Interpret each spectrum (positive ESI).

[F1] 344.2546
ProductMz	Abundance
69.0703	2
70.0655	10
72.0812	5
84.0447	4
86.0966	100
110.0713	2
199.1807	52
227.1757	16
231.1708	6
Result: Tentatively Leu-Ile-Val, CCC(C)C(NC(=O)C(N)CC(C)C)C(=O)NC(C(=O)O)C(C)C or a related isomer (C17H33N3O4, [M+H]+). Observed at 2.7 min.
Peaks:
231.1708: C11H23N2O3+
227.1757: C12H23N2O2+
199.1807: C11H23N2O+
86.0966: C5H12N+
84.0447: C4H6NO+
72.0812: C4H10N+
70.0655: C4H8N+
Chance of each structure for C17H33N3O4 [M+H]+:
Ile-Ile-Val, CCC(C)C(N)C(=O)NC(C(=O)NC(C(=O)O)C(C)C)C(C)CC 0.18
Leu-Ile-Val, CCC(C)C(NC(=O)C(N)CC(C)C)C(=O)NC(C(=O)O)C(C)C 0.07
Ile-Leu-Val, CCC(C)C(N)C(=O)NC(CC(C)C)C(=O)NC(C(=O)O)C(C)C 0.07
Leu-Leu-Val, CC(C)CC(N)C(=O)NC(CC(C)C)C(=O)NC(C(=O)O)C(C)C 0.05
none of these 0.63

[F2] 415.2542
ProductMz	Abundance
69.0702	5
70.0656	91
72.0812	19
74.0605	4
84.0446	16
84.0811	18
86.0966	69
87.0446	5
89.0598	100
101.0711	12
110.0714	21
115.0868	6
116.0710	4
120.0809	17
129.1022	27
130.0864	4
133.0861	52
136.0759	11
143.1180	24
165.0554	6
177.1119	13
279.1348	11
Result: Ion formula probably C19H35N4O6+. Observed at 2.7 min.
Peaks:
177.1119: C8H17O4+
165.0554: C9H9O3+
143.1180: C7H15N2O+
136.0759: C8H10NO+
133.0861: C6H13O3+
130.0864: C6H12NO2+
129.1022: C6H13N2O+
120.0809: C8H10N+
116.0710: C5H10NO2+
115.0868: C5H11N2O+
110.0714: C5H8N3+
101.0711: C4H9N2O+
89.0598: C4H9O2+
87.0446: C4H7O2+
86.0966: C5H12N+
84.0811: C5H10N+
84.0446: C4H6NO+
74.0605: C3H8NO+
72.0812: C4H10N+
70.0656: C4H8N+
69.0702: C5H9+

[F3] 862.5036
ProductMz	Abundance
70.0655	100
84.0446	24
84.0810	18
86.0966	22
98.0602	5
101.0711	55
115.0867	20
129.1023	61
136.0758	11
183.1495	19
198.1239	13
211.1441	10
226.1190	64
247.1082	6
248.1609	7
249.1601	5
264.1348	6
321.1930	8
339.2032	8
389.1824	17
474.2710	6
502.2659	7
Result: Low-mass fragments fit 136.0758 C8H10NO+, 129.1023 C6H13N2O+, 115.0867 C5H11N2O+, 101.0711 C4H9N2O+, 86.0966 C5H12N+, 84.0810 C5H10N+, 84.0446 C4H6NO+, 70.0655 C4H8N+. Possible markers: 86.0966 (leucine or isoleucine immonium), 84.0810 (lysine or pipecolate immonium), 84.0446 (glutamate or glutamine fragment). Observed at 2.7 min.

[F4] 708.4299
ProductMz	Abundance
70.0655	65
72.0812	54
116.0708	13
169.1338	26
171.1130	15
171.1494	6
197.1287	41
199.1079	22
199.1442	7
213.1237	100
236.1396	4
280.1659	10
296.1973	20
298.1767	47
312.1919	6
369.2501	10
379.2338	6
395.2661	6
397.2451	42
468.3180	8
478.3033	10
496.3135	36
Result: Tentatively CC(C)C(NC(=O)C(NC(=O)C1CCCN1C(=O)C(N)C(C)O)C(C)C)C(=O)NC(C(=O)N1CCCC1C(=O)N1CCCC1C(=O)O)C(C)C or a related isomer (C34H57N7O9, [M+H]+). Observed at 2.8 min.
Peaks:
496.3135: C24H42N5O6+
478.3033: C24H40N5O5+
397.2451: C19H33N4O5+
395.2661: C20H35N4O4+
369.2501: C18H33N4O4+
312.1919: C15H26N3O4+
298.1767: C14H24N3O4+
296.1973: C15H26N3O3+
280.1659: C14H22N3O3+
213.1237: C10H17N2O3+
199.1442: C10H19N2O2+
199.1079: C9H15N2O3+
197.1287: C10H17N2O2+
171.1494: C9H19N2O+
171.1130: C8H15N2O2+
169.1338: C9H17N2O+
116.0708: C5H10NO2+
72.0812: C4H10N+
70.0655: C4H8N+
Chance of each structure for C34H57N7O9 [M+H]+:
CC(C)C(NC(=O)C(NC(=O)C1CCCN1C(=O)C(N)C(C)O)C(C)C)C(=O)NC(C(=O)N1CCCC1C(=O)N1CCCC1C(=O)O)C(C)C 0.54
none of these 0.46

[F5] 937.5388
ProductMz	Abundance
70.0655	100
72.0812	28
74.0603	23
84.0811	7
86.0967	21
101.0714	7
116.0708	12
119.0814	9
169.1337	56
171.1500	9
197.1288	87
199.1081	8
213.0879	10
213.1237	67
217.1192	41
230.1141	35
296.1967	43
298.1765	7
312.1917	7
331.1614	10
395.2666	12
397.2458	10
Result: Ion formula probably C43H73N10O13+. Observed at 2.9 min.
Peaks:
312.1917: C15H26N3O4+
298.1765: C14H24N3O4+
296.1967: C15H26N3O3+
230.1141: C9H16N3O4+
213.1237: C10H17N2O3+
199.1081: C9H15N2O3+
197.1288: C10H17N2O2+
171.1500: C9H19N2O+
169.1337: C9H17N2O+
119.0814: C4H11N2O2+
116.0708: C5H10NO2+
101.0714: C4H9N2O+
86.0967: C5H12N+
84.0811: C5H10N+
74.0603: C3H8NO+
72.0812: C4H10N+
70.0655: C4H8N+

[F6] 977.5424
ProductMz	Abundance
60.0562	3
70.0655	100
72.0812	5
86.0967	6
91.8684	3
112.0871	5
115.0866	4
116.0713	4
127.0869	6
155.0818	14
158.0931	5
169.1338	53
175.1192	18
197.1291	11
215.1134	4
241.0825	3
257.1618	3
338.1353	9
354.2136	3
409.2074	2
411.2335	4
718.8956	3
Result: Ion formula probably C44H73N12O13+. Observed at 3.0 min.
Peaks:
338.1353: C15H20N3O6+
197.1291: C10H17N2O2+
175.1192: C6H15N4O2+
169.1338: C9H17N2O+
158.0931: C6H12N3O2+
155.0818: C7H11N2O2+
127.0869: C6H11N2O+
116.0713: C5H10NO2+
115.0866: C5H11N2O+
112.0871: C5H10N3+
86.0967: C5H12N+
72.0812: C4H10N+
70.0655: C4H8N+

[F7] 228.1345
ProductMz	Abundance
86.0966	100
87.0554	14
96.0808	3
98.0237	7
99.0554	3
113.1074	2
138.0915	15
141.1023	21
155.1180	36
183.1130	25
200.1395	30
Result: Ion formula probably C10H18N3O3+. This spectrum alone may not be enough to confirm it. Observed at 3.1 min.
Peaks:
200.1395: C9H18N3O2+ loss of CO
183.1130: C9H15N2O2+ loss of CH3NO
155.1180: C8H15N2O+ loss of C2H3NO2
141.1023: C7H13N2O+ loss of C3H5NO2
138.0915: C8H12NO+ loss of C2H6N2O2
98.0237: C4H4NO2+
87.0554: C3H7N2O+
86.0966: C5H12N+

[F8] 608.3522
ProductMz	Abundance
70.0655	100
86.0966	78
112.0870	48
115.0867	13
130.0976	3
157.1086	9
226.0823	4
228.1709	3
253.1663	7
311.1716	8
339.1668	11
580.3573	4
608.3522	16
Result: Ion formula probably C27H46N9O7+. Observed at 3.2 min.
Peaks:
608.3522: C27H46N9O7+ precursor
580.3573: C26H46N9O6+ loss of CO
339.1668: C15H23N4O5+
311.1716: C14H23N4O4+
253.1663: C12H21N4O2+
157.1086: C6H13N4O+
115.0867: C5H11N2O+
112.0870: C5H10N3+
86.0966: C5H12N+
70.0655: C4H8N+

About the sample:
Mass spectrometer: Q Exactive
This injection: treatment: iron added; run type: medium control
Project: Cheese culture extracts 20190516
